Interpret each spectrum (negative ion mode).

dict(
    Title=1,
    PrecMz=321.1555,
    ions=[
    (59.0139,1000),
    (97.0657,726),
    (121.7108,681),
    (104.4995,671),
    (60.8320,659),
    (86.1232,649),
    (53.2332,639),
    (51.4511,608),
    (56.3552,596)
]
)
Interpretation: Tentative composition C14H25O8-. Some main peaks are unassigned, so the spectrum may be mixed. Observed at 25 s. Collision energy 30.

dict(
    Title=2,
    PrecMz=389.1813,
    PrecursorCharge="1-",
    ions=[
    (59.0137,1000,"C2H3O2-"),
    (87.0087,150,"C3H3O3-"),
    (61.2705,132),
    (57.0348,127,"C3H5O-"),
    (295.4321,124),
    (63.3951,123),
    (156.5847,120),
    (57.7662,111),
    (90.3197,109)
]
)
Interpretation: The ion is C18H29O9-. Observed at 26 s. Collision energy 30.

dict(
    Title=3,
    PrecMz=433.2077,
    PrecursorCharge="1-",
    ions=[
    (59.0140,1000,"C2H3O2-"),
    (87.0086,363,"C3H3O3-"),
    (113.0613,278,"C6H9O2-"),
    (55.8649,273),
    (72.2838,252)
]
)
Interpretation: Tentative composition C20H33O10-. Observed at 29 s. Collision energy 30.

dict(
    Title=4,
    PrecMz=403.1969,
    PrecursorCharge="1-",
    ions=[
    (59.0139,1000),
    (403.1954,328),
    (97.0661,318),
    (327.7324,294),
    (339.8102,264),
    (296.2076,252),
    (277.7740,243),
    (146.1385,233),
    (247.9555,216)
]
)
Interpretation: Tentative composition C19H31O9-. This scan alone may not settle the call. Observed at 28 s. Collision energy 30.

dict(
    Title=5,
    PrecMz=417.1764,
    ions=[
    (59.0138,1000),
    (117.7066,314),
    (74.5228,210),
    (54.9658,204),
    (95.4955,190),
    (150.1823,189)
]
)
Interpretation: Tentative composition C19H29O10-. Some main peaks are unassigned, so the spectrum may be mixed. The spectrum may be mixed. Observed at 29 s. Collision energy 30.

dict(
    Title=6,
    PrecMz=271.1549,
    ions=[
    (59.0138,1000,"C2H3O2-"),
    (87.0086,558,"C3H3O3-"),
    (228.9758,515),
    (57.0462,498),
    (52.9231,440)
]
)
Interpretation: Tentative composition C14H23O5-. The spectrum may be mixed. Observed at 28 s. Collision energy 30.

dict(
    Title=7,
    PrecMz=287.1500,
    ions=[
    (59.0139,1000,"C2H3O2-"),
    (51.5734,159),
    (124.2632,152),
    (168.7631,139),
    (114.6611,138)
]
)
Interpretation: The ion is C14H23O6-. This scan alone may not settle the call. The spectrum may be mixed. Observed at 27 s. Collision energy 30.

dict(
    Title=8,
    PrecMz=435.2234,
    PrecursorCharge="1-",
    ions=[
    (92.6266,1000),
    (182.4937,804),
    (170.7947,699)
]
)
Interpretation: Tentative composition C20H35O10-. This scan alone may not settle the call. Some main peaks are unassigned, so the spectrum may be mixed. The spectrum may be mixed. Observed at 29 s. Collision energy 30.

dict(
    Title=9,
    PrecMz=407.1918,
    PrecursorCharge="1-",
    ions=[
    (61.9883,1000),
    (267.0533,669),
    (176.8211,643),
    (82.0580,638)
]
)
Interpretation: Tentative composition C18H31O10-. This scan alone may not settle the call. Some main peaks are unassigned, so the spectrum may be mixed. Observed at 29 s. Collision energy 30.

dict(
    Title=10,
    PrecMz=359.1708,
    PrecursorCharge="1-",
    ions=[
    (59.0138,1000,"C2H3O2-"),
    (113.0609,155,"C6H9O2-"),
    (124.1234,146),
    (62.7416,145),
    (84.4979,142),
    (97.6326,141)
]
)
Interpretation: The ion is C17H27O8-. Observed at 27 s. Collision energy 30.

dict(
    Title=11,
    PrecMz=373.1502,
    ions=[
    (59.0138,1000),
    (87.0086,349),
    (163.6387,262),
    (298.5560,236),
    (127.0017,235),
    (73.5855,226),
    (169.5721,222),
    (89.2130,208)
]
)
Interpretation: The ion is C17H25O9-. This scan alone may not settle the call. Some main peaks are unassigned, so the spectrum may be mixed. The spectrum may be mixed. Observed at 25 s. Collision energy 30.

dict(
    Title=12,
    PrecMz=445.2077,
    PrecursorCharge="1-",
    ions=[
    (59.0139,1000,"C2H3O2-"),
    (76.0318,335,"C6H4-•"),
    (221.3568,322)
]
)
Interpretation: Tentative composition C21H33O10-. This scan alone may not settle the call. The spectrum may be mixed. Observed at 25 s. Collision energy 30.

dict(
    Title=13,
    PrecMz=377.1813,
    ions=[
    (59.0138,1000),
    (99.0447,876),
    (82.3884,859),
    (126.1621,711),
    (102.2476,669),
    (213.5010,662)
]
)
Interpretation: Tentative composition C17H29O9-. Some main peaks are unassigned, so the spectrum may be mixed. The spectrum may be mixed. Observed at 25 s. Collision energy 30.

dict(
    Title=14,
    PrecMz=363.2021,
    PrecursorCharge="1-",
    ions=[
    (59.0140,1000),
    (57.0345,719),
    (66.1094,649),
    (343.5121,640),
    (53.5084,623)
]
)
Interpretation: Tentative composition C17H31O8-. This scan alone may not settle the call. Some main peaks are unassigned, so the spectrum may be mixed. The spectrum may be mixed. Observed at 28 s. Collision energy 30.

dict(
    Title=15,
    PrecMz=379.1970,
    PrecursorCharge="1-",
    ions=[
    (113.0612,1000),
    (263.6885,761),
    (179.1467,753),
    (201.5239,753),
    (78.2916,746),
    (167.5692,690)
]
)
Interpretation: Tentative composition C17H31O9-. This scan alone may not settle the call. Some main peaks are unassigned, so the spectrum may be mixed. Observed at 25 s. Collision energy 30.

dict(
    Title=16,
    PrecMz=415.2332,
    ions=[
    (59.0137,1000,"C2H3O2-"),
    (87.0085,285,"C3H3O3-"),
    (262.7466,239),
    (264.9477,216)
]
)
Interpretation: Tentative composition C21H35O8-. The spectrum may be mixed. Observed at 28 s. Collision energy 30.

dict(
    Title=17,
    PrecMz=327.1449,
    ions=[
    (59.0139,1000,"C2H3O2-"),
    (68.4998,727)
]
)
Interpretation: Tentative composition C16H23O7-. This scan alone may not settle the call. The spectrum may be mixed. Observed at 25 s. Collision energy 30.

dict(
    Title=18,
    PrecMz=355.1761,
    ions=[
    (59.0141,1000,"C2H3O2-"),
    (87.0086,610,"C3H3O3-"),
    (319.9831,541),
    (254.8697,524)
]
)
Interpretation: Tentative composition C18H27O7-. The spectrum may be mixed. Observed at 27 s. Collision energy 30.

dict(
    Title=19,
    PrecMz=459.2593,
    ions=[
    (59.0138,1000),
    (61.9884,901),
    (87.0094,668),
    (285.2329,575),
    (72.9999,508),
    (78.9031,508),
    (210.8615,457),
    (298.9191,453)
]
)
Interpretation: Tentative composition C23H39O9-. This scan alone may not settle the call. Some main peaks are unassigned, so the spectrum may be mixed. The spectrum may be mixed. Observed at 26 s. Collision energy 30.

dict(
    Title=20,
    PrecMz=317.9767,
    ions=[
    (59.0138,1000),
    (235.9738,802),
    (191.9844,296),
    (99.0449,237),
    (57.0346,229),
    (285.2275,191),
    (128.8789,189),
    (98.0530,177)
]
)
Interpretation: Likely salt cluster ion: C6H11NO8PNaK-. This scan alone may not settle the call. The spectrum may be mixed. Observed at 27 s. Collision energy 30.

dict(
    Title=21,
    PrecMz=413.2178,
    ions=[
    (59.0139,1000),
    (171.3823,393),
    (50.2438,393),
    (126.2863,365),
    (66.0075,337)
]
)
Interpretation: Tentative composition C21H33O8-. This scan alone may not settle the call. Some main peaks are unassigned, so the spectrum may be mixed. The spectrum may be mixed. Observed at 24 s. Collision energy 30.

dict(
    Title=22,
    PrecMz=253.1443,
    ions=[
    (209.1553,1000,"C13H21O2- (CO2 lost)"),
    (60.0695,217),
    (69.6087,211)
]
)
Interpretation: C14H21O4-; most likely C14H22O4 as [M-H]-. No structure assigned. This scan alone may not settle the call. The spectrum may be mixed. Observed at 29 s. Collision energy 30.
Chance of each structure for C14H22O4 [M-H]-: 23% C=C1C(=O)OC(CCCCCCCC)C1C(=O)O; 3% 4-methyl-2-octyl-5-oxo-2H-furan-3-carboxylic acid, CCCCCCCCC1OC(=O)C(C)=C1C(=O)O; 74% not listed

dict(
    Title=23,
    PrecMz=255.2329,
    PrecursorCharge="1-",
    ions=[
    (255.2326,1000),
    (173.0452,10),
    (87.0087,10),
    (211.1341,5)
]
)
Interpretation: Tentative composition C16H31O2-. This scan alone may not settle the call. Observed at 29 s. Collision energy 30.

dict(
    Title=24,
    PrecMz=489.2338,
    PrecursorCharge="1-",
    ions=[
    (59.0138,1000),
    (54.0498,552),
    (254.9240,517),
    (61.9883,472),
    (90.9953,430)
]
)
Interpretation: Tentative composition C23H37O11-. This ion alone may not settle the call. Some main peaks are unassigned, so the spectrum may be mixed. The spectrum may be mixed. Observed at 29 s. Collision energy 30.

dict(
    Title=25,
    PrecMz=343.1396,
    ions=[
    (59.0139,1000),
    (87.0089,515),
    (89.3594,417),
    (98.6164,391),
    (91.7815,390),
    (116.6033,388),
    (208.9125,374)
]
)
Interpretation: Tentative composition C16H23O8-. Some main peaks are unassigned, so the spectrum may be mixed. The spectrum may be mixed. Observed at 30 s. Collision energy 30.

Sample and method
Sample origin: Caenorhabditis elegans
Instrument: Thermo Orbitrap ID-X Tribrid
Genotype: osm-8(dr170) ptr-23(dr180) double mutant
Time: day 1 adult
Material: whole worms (day 1 adults)
Medium: NGM plates with OP50, 51 mM NaCl
Method: negative mode lipidomics, C18
This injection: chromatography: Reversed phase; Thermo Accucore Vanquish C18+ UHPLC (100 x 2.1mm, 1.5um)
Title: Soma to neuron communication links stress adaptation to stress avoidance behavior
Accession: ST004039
